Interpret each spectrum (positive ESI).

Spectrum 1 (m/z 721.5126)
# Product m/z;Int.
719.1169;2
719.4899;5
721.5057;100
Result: Ion formula probably C36H74NaO12+. Another ion of the same compound would help confirm this. Elutes at 9.2 min.

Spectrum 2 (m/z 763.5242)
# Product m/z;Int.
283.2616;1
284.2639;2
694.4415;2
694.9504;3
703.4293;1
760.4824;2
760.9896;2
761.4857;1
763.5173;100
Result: Ion formula probably C42H77NaO8P+. Another ion of the same compound would help confirm this. Elutes at 9.7 min.

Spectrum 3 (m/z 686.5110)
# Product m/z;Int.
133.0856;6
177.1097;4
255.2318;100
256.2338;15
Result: [M+NH4]+ of C34H68O12; a weak lead is CCCCCCCCCCCCCC(=O)OCCOCCOCCOCCOCCOCCOCCOCCOCCOCCO or something close to it. Estimated probability 0.62. Elutes at 8.8 min.
Possible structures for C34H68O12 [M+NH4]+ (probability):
- CCCCCCCCCCCCCC(=O)OCCOCCOCCOCCOCCOCCOCCOCCOCCOCCO, p=62%
- not listed, p=38%
Peaks:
- 255.2318 = C16H31O2+

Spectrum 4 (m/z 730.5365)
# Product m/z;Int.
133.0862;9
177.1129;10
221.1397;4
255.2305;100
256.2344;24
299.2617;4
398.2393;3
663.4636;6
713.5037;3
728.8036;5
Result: [M+NH4]+ of C36H72O13; probably CCCCCCCCCCCCCC(=O)OCCOCCOCCOCCOCCOCCOCCOCCOCCOCCOCCO or a near isomer. Estimated probability 0.73. Elutes at 8.8 min.
Possible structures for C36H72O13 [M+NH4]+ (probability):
- CCCCCCCCCCCCCC(=O)OCCOCCOCCOCCOCCOCCOCCOCCOCCOCCOCCO, p=73%
- not listed, p=27%
Peaks:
- 663.4636 = C35H67O11+
- 255.2305 = C16H31O2+
- 221.1397 = C10H21O5+

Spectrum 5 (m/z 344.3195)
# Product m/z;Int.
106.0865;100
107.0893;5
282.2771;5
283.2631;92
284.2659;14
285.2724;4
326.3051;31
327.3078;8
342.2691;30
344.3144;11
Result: [M+H]+ of C20H41NO3; probably N,N-bis(2-hydroxyethyl)hexadecanamide, CCCCCCCCCCCCCCCC(=O)N(CCO)CCO or a near isomer. Likely class: Fatty Acyls. Estimated probability 0.75. Elutes at 8.5 min.
Possible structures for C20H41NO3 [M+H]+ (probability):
- N,N-bis(2-hydroxyethyl)hexadecanamide, CCCCCCCCCCCCCCCC(=O)N(CCO)CCO, p=75%
- not listed, p=25%
Peaks:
- 344.3144 = C20H42NO3+ (precursor)
- 326.3051 = C20H40NO2+
- 283.2631 = C18H35O2+
- 282.2771 = C18H36NO+
- 106.0865 = C4H12NO2+

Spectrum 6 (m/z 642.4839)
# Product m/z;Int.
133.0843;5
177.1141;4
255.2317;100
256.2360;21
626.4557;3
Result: [M+NH4]+ of C32H64O11; probably CCCCCCCCCCCCCC(=O)OCCOCCOCCOCCOCCOCCOCCOCCOCCO or a near isomer. Estimated probability 0.73. Elutes at 8.9 min.
Possible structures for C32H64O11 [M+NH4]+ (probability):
- CCCCCCCCCCCCCC(=O)OCCOCCOCCOCCOCCOCCOCCOCCOCCO, p=73%
- not listed, p=27%
Peaks:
- 255.2317 = C16H31O2+

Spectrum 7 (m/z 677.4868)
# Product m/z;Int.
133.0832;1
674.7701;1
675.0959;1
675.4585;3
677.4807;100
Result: Ion formula probably C34H70NaO11+. Another ion of the same compound would help confirm this. Elutes at 9.3 min.

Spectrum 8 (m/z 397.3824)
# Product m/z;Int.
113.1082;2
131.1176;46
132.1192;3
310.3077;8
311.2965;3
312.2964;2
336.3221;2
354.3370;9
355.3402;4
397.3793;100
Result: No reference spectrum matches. Formula candidates: C24H49N2O2+, score 0.12. Elutes at 8.2 min.

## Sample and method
Source given for the study: Homo sapiens
Acquired on: maXis
Preparation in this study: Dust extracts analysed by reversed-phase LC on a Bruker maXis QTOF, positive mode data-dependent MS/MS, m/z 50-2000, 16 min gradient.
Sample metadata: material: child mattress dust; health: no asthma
Title: Mattress Dust
